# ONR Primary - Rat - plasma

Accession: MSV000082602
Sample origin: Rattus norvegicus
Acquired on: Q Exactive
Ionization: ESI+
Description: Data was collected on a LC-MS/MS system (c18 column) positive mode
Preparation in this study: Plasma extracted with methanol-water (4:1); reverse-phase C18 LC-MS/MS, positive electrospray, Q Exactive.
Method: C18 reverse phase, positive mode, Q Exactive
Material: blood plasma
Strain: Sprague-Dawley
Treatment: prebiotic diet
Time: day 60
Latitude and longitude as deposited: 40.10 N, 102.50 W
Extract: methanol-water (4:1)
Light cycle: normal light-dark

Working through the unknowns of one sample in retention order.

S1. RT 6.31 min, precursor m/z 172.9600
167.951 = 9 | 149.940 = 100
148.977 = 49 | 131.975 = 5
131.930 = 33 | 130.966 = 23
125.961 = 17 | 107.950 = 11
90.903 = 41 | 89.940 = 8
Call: Likely inorganic or metal-containing ion. (p = 0.80)

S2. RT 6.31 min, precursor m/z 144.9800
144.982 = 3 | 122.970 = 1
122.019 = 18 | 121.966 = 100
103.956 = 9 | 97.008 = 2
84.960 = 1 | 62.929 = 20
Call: Likely inorganic or metal-containing ion. (p = 0.80)

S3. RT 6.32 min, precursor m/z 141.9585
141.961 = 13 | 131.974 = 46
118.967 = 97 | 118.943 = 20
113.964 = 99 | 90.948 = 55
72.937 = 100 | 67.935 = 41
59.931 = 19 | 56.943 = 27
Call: Likely inorganic or metal-containing ion. (p = 0.80)

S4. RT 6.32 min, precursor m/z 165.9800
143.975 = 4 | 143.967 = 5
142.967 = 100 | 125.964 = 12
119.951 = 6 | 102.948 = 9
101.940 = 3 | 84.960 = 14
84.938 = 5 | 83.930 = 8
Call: Likely inorganic or metal-containing ion. (p = 0.80)

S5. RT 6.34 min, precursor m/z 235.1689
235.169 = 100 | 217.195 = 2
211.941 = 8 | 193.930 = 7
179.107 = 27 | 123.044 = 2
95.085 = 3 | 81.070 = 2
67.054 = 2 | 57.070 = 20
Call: [M+H]+ of C15H22O2, probably 3,5-Ditert-butyl-4-hydroxybenzaldehyde, CC(C)(C)c1cc(C=O)cc(C(C)(C)C)c1O. (p = 0.84).
Chance of each structure for C15H22O2 [M+H]+: 3,5-Ditert-butyl-4-hydroxybenzaldehyde, CC(C)(C)c1cc(C=O)cc(C(C)(C)C)c1O 84%; 3,5-Di-tert-butylsalicylaldehyde, CC(C)(C)c1cc(C=O)c(O)c(C(C)(C)C)c1 6%; other 10%
Annotated peaks: 57.070 C4H9+; 67.054 C5H7+; 81.070 C6H9+; 95.085 C7H11+; 123.044 C7H7O2+; 179.107 C11H15O2+ (loss of C4H8); 235.169 C15H23O2+ precursor

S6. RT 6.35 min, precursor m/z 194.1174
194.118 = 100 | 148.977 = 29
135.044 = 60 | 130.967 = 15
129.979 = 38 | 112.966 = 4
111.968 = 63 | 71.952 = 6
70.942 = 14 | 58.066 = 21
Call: The ion is C11H16NO2+.

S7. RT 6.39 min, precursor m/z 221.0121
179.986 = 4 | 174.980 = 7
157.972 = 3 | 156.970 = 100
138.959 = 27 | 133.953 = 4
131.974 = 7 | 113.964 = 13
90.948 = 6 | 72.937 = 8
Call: Likely inorganic or metal-containing ion. (p = 0.80)

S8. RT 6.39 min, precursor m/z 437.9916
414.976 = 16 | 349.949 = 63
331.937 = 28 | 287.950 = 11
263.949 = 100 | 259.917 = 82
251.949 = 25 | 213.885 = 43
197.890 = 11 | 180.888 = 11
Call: Likely inorganic or metal-containing ion. (p = 0.80)

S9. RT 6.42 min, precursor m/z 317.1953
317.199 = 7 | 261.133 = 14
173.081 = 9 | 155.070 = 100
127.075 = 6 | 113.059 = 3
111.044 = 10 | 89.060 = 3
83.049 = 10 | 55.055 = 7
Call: Tentative composition C16H29O6+. (p = 0.81).
Chance of each structure for C16H30O7 [M+H-H2O]+: 6-[2-[2-(2-butoxyethoxy)ethoxy]ethoxy]-6-oxohexanoic acid, CCCCOCCOCCOCCOC(=O)CCCCC(=O)O 18%; CCCCOCCOCCOC(=O)CCCCC(=O)OCCO (in silico) 6%; other 76%
Annotated peaks: 55.055 C4H7+; 83.049 C5H7O+; 111.044 C6H7O2+; 127.075 C7H11O2+; 155.070 C8H11O3+; 173.081 C8H13O4+; 261.133 C12H21O6+ (loss of C4H8); 317.199 C16H29O6+ precursor

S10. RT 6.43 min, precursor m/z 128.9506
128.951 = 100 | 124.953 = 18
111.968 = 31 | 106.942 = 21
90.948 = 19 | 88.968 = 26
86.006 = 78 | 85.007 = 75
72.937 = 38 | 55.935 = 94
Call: Likely inorganic or metal-containing ion. (p = 0.80)

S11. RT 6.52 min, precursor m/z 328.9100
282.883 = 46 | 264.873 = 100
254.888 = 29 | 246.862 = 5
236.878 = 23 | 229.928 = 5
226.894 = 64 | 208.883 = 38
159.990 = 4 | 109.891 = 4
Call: Likely inorganic or metal-containing ion. (p = 0.80)

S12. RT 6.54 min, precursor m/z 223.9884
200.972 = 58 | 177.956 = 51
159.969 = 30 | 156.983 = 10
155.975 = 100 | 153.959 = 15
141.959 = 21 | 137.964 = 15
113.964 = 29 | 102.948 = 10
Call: Likely inorganic or metal-containing ion. (p = 0.80)

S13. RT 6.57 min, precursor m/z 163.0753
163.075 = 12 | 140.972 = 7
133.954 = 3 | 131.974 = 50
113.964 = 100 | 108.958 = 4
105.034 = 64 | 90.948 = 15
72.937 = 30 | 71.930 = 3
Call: The ion is C10H11O2+. Much of the strong signal is not assigned to this ion.

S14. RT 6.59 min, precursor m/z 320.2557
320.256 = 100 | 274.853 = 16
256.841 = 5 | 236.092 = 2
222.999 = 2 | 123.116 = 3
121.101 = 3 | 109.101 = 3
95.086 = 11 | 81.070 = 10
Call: The ion is C18H35NNaO2+. Another ion of the same compound would help confirm this. (p = 0.98).
Annotated peaks: 81.070 C6H9+; 95.086 C7H11+; 109.101 C8H13+; 121.101 C9H13+; 123.116 C9H15+; 320.256 C18H35NNaO2+ precursor

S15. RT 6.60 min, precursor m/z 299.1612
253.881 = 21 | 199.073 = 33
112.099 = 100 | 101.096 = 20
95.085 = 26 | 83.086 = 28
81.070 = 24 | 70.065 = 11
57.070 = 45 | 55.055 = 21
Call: Unassigned.
